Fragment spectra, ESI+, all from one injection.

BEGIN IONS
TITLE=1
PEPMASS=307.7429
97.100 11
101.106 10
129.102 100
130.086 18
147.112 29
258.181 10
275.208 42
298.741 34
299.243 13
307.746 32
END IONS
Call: Small ions: 101.106 C5H13N2+, 97.100 C7H13+. Formula: undetermined. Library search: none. RT = 462 s

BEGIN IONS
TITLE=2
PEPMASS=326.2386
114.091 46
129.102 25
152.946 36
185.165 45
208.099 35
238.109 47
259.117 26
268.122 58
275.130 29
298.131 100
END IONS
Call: Formula: undetermined. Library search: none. RT = 464 s

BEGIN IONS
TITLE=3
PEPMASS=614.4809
102.067 71
117.090 12 C6H13O2+
124.080 55
129.101 18
133.085 100 C6H13O3+
144.076 16
146.093 31
155.098 15
177.112 38 C8H17O4+
614.485 20 C31H68NO10+ (precursor)
END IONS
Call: Best ion formula, uncertain: C31H68NO10+. RT = 464 s

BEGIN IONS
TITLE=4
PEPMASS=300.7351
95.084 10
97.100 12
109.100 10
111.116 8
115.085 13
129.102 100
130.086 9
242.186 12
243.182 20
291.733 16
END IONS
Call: Small ions: 97.100 C7H13+. Formula: undetermined. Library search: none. RT = 467 s

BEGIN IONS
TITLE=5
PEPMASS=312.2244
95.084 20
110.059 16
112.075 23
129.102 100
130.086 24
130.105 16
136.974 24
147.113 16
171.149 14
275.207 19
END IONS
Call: Formula candidates: C16H30N3O3+, score 0.10. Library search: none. RT = 468 s

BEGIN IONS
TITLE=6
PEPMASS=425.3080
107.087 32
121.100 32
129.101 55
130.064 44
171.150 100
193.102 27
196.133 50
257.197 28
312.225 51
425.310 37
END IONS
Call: Small ions: 171.150 C9H19N2O+. Formula: undetermined. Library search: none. RT = 469 s

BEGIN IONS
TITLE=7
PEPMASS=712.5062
102.066 51 C3H8N3O+
124.080 49
133.085 100
144.077 20 C5H10N3O2+
146.093 35
155.099 20
159.092 87 C10H11N2+
160.095 38
166.090 21
177.112 41
END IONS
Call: Likely formula C39H65N7O5 ([M+H]+, ion C39H66N7O5+). Likely class: Carboxylic acids and derivatives. A better scan would help confirm this. RT = 470 s.
Ranked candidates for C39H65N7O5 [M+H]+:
  Rhabdopeptide J, CNC(C(=O)NC(C(=O)N(C)C(C(=O)N(C)C(C(=O)N(C)C(C(=O)NCCc1c[nH]c2ccccc12)C(C)C)C(C)C)C(C)C)C(C)C)C(C)C, p=27%
  none of these, p=73%

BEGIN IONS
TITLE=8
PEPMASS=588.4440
100.111 67 C6H14N+
185.165 8 C10H21N2O+
199.180 8 C11H23N2O+
210.149 7 C12H20NO2+
213.160 12 C11H21N2O2+
224.164 8 C13H22NO2+
227.175 12
340.259 100
341.263 18
467.359 24
END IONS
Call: [M+H]+ of C33H57N5O4; a weak lead is CNC(C(=O)N(C)C(C(=O)N(C)C(C(=O)N(C)C(CC(C)C)C(=O)NCCc1ccccc1)C(C)C)C(C)C)C(C)C or something close to it. Likely class: Carboxylic acids and derivatives. RT = 475 s

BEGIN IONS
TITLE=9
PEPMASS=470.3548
129.102 22
130.086 60 C6H12NO2+
147.112 100 C6H15N2O2+
148.115 6
246.181 6
278.249 6 C18H32NO+ (C7H16N2O4 lost)
296.258 44 C18H34NO2+ (C7H14N2O3 lost)
297.261 9
324.253 8 C19H34NO3+ (C6H14N2O2 lost)
470.358 69 C25H48N3O5+ (precursor)
END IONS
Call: Best ion formula, uncertain: C25H48N3O5+. RT = 479 s

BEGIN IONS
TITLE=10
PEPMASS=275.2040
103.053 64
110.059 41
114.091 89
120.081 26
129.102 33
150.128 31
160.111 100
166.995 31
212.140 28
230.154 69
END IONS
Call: Formula: undetermined. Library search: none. RT = 480 s

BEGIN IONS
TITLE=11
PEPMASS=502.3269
104.052 40 C4H10NS+
129.102 25
130.085 61 C6H12NO2+
147.112 100 C6H15N2O2+
165.163 16 C12H21+
189.163 11 C14H21+
207.175 10 C14H23O+
224.201 56 C14H26NO+
225.204 11
502.330 76 C25H48N3O5S+ (precursor)
END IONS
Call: Likely formula C25H47N3O5S ([M+H]+, ion C25H48N3O5S+). Likely class: Carboxylic acids and derivatives. RT = 483 s.
Ranked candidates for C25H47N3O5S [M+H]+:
  CCCCC=CCCCCCC(O)CC(=O)NC(CCSC)C(=O)NC(CCCCN)C(=O)O (in silico), p=10%
  none of these, p=90%

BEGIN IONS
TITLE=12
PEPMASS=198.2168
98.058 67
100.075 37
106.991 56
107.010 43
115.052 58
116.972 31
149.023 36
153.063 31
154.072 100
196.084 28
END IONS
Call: Formula: undetermined. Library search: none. RT = 486 s

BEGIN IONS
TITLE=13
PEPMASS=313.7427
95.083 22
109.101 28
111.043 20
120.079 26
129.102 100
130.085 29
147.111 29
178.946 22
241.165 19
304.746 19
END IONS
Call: Small ions: 109.101 C8H13+. Formula: undetermined. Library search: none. RT = 486 s

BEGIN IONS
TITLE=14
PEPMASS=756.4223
130.064 34 C9H8N+
159.092 100 C10H11N2+
245.186 91
270.124 33
312.134 74
370.233 31
395.171 40
413.182 57
512.250 41 C26H34N5O6+
756.426 34 C38H58N7O9+ (precursor)
END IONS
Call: [M+H]+ of C38H57N7O9; a weak lead is CCC(C)C1NC(=O)C(C(C)C)NC(=O)C(C(C)O)NC(=O)C(Cc2c[nH]c3ccccc23)NC(=O)C(NC(C)=O)C(C)OC(=O)C(CC(C)C)NC1=O or something close to it. Likely class: Peptidomimetics. RT = 488 s.
Ranked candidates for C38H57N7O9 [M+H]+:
  CCC(C)C1NC(=O)C(C(C)C)NC(=O)C(C(C)O)NC(=O)C(Cc2c[nH]c3ccccc23)NC(=O)C(NC(C)=O)C(C)OC(=O)C(CC(C)C)NC1=O, p=38%
  none of these, p=62%

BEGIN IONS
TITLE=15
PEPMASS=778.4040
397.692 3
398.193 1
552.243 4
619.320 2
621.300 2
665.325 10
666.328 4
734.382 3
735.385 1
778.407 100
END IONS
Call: Best ion formula, uncertain: C38H57N7NaO9+. RT = 488 s

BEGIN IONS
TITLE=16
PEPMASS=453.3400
129.101 34
185.164 28 C10H21N2O+
196.133 30 C11H18NO2+
210.149 100 C12H20NO2+
213.159 62 C11H21N2O2+
227.174 24 C12H23N2O2+
326.244 83
327.245 24
340.260 49
453.345 42 C24H45N4O4+ (precursor)
END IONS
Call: Best ion formula, uncertain: C24H45N4O4+. RT = 494 s

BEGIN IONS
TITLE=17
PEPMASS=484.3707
129.102 24
130.086 57 C6H12NO2+
147.112 100 C6H15N2O2+
148.115 6
260.197 9
292.263 4
310.274 37 C19H36NO2+ (C7H14N2O3 lost)
311.277 7
338.269 7 C20H36NO3+ (C6H14N2O2 lost)
484.374 96 C26H50N3O5+ (precursor)
END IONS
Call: Likely formula C26H49N3O5 ([M+H]+, ion C26H50N3O5+). RT = 499 s

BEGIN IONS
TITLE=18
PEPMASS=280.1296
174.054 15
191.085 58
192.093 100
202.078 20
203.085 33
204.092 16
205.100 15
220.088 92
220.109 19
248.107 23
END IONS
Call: Likely calcium adduct ion: CaC12H25O3Na+. RT = 500 s

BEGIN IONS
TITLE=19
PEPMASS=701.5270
100.111 100 C6H14N+
133.085 19
210.148 17 C12H20NO2+
227.175 13 C12H23N2O2+
340.259 94
341.263 17
354.275 49
467.358 47
468.361 16
580.442 12
END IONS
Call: Likely Rhabdopeptide 700.5, CNC(C(=O)N(C)C(CC(C)C)C(=O)N(C)C(C(=O)N(C)C(C(=O)N(C)C(C(=O)NCCc1ccccc1)C(C)C)C(C)C)C(C)C)C(C)C or a close isomer (C39H68N6O5, [M+H]+). Likely class: Carboxylic acids and derivatives. RT = 506 s

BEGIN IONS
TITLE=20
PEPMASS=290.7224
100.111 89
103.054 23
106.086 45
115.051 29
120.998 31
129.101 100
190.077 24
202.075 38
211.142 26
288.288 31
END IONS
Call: Formula: undetermined. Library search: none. RT = 508 s

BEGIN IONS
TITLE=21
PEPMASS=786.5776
142.086 4 C7H12NO2+
185.165 8 C10H21N2O+
196.133 18 C11H18NO2+
213.160 17 C11H21N2O2+
326.243 100
327.247 19
439.327 46
440.331 12
552.411 17
553.415 5
END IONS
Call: [M+H]+ of C43H75N7O6; a weak lead is CNC(C(=O)NC(C(=O)N(C)C(C(=O)N(C)C(C(=O)N(C)C(C(=O)N(C)C(C(=O)NCCc1ccccc1)C(C)C)C(C)C)C(C)C)C(C)C)C(C)C)C(C)C or something close to it. Likely class: Carboxylic acids and derivatives. RT = 510 s.
Ranked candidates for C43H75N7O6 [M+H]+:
  CNC(C(=O)NC(C(=O)N(C)C(C(=O)N(C)C(C(=O)N(C)C(C(=O)N(C)C(C(=O)NCCc1ccccc1)C(C)C)C(C)C)C(C)C)C(C)C)C(C)C)C(C)C, p=33%
  CC(C)C(N)C(=O)N(C)C(C(=O)N(C)C(C(=O)N(C)C(C(=O)N(C)C(C(=O)N(C)C(C(=O)NCCc1ccccc1)C(C)C)C(C)C)C(C)C)C(C)C)C(C)C (in silico), p=4%
  none of these, p=63%

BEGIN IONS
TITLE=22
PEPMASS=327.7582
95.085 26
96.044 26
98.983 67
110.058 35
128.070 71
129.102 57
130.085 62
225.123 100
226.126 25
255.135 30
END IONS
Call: Small ions: 95.085 C7H11+. Formula: undetermined. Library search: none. RT = 513 s

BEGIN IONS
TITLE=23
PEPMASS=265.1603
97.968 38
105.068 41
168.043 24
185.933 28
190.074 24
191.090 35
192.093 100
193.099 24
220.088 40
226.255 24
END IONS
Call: Formula: undetermined. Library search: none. RT = 516 s

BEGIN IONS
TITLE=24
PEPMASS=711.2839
102.067 5 C3H8N3O+
124.080 4
133.085 10
159.092 4 C10H11N2+
382.152 4
428.158 10
568.231 4
614.235 11
615.241 5
711.288 100 C39H40N6NaO6+ (precursor)
END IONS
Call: [M+Na]+ of C39H40N6O6; a weak lead is xeneprotide A, CC1OC(=O)C2CCCN2C(=O)C(Cc2c[nH]c3ccccc23)NC(=O)C(Cc2c[nH]c3ccccc23)NC(=O)C1NC(=O)Cc1ccccc1 or something close to it. A better scan would help confirm this. RT = 520 s.
Ranked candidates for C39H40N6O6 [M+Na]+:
  xeneprotide A, CC1OC(=O)C2CCCN2C(=O)C(Cc2c[nH]c3ccccc23)NC(=O)C(Cc2c[nH]c3ccccc23)NC(=O)C1NC(=O)Cc1ccccc1, p=19%
  C=CC(=O)NC(Cc1ccccc1)C(=O)NC(Cc1c[nH]c2ccccc12)C(=O)NC(Cc1c[nH]c2ccccc12)C(=O)N1CCCC1C(=O)O (in silico), p=3%
  none of these, p=78%

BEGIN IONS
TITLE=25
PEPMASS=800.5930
196.133 19 C11H18NO2+
210.148 18 C12H20NO2+
213.160 18 C11H21N2O2+
326.244 100
340.260 92
341.261 19
439.327 18
453.343 62
454.346 19
566.427 24
END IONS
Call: Likely formula C44H77N7O6 ([M+H]+, ion C44H78N7O6+). RT = 525 s.
Ranked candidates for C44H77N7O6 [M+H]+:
  Rhabdopeptide 5, CNC(CC(C)C)C(=O)N(C)C(C(=O)NC(C(=O)N(C)C(C(=O)N(C)C(C(=O)N(C)C(C(=O)NCCc1ccccc1)C(C)C)C(C)C)C(C)C)C(C)C)C(C)C, p=15%
  CNC(CC(C)C)C(=O)NC(C(=O)N(C)C(C(=O)N(C)C(C(=O)N(C)C(C(=O)N(C)C(C(=O)NCCc1ccccc1)C(C)C)C(C)C)C(C)C)C(C)C)C(C)C, p=5%
  CC(C)C(NC(=O)C(C(C)C)N(C)C)C(=O)N(C)C(C(=O)N(C)C(C(=O)N(C)C(C(=O)N(C)C(C(=O)NCCc1ccccc1)C(C)C)C(C)C)C(C)C)C(C)C (in silico), p=5%
  none of these, p=75%

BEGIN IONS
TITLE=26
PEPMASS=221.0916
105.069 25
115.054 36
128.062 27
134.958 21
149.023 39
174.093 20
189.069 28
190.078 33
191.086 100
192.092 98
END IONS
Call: Formula: undetermined. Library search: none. RT = 527 s

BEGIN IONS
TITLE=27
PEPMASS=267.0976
95.083 14
115.053 100 C9H7+ (C8H8O3 lost)
116.056 17
143.049 22 C10H7O+ (C7H8O2 lost)
162.090 8
165.071 8
178.077 18
190.078 9
193.101 14 C15H13+ (C2H2O3 lost)
204.092 13
END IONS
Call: Best ion formula, uncertain: C17H15O3+. A better scan would help confirm this. RT = 527 s

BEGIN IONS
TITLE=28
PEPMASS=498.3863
129.102 20
130.086 56 C6H12NO2+
133.085 4
147.112 100 C6H15N2O2+
148.115 6
246.181 8 C11H24N3O3+
306.279 6 C20H36NO+ (C7H16N2O4 lost)
324.290 32 C20H38NO2+ (C7H14N2O3 lost)
325.293 7
498.389 77 C27H52N3O5+ (precursor)
END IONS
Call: Likely formula C27H51N3O5 ([M+H]+, ion C27H52N3O5+). RT = 529 s

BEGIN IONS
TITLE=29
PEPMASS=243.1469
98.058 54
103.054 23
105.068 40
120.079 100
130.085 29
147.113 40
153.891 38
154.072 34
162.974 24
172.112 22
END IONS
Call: Formula candidates: C15H19N2O+, score 0.40. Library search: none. RT = 532 s

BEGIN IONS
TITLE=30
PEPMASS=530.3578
102.066 46 C3H8N3O+
104.051 42 C4H10NS+
124.080 28
129.102 41
130.086 33 C6H12NO2+
133.085 83
147.112 100 C6H15N2O2+
177.112 32
252.231 34 C16H30NO+
530.361 69 C27H52N3O5S+ (precursor)
END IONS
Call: Best ion formula, uncertain: C27H52N3O5S+. RT = 534 s.
Ranked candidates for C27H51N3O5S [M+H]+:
  CCCCCCC=CCCCCCC(O)CC(=O)NC(CCSC)C(=O)NC(CCCCN)C(=O)O (in silico), p=19%
  none of these, p=81%

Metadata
Organism: Photorhabdus or Xenorhabdus
Mass spectrometer: impact
Preparation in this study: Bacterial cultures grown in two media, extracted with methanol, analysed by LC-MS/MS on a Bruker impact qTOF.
Sample: extract: methanol; material: bacterial culture extract; method: Bruker impact qTOF LC-MS/MS
Study: PhotoXeno Thai screen
Tags: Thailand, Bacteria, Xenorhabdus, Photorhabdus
